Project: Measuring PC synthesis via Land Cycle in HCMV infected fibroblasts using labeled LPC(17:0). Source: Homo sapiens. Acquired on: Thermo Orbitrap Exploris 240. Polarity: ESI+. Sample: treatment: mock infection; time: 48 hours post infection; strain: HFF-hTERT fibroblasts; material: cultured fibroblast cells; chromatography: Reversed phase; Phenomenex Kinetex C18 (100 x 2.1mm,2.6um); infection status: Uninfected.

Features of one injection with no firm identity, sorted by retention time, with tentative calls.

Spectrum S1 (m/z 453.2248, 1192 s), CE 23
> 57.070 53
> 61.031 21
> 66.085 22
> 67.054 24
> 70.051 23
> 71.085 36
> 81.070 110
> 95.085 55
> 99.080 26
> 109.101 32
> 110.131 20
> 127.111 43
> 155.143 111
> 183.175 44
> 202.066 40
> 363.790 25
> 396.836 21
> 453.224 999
No confident formula. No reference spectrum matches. The spectrum may be mixed.

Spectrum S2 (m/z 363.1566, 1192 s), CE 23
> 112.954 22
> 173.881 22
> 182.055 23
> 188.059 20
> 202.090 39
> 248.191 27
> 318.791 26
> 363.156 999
Tentative composition C21H24NaO4+. This ion alone may not settle the call.

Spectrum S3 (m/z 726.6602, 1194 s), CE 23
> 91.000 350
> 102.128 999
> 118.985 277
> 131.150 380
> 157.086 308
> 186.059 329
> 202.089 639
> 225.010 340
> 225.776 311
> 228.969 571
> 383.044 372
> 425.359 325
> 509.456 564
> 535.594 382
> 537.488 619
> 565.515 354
Composition C44H88NO6+; not identified further.
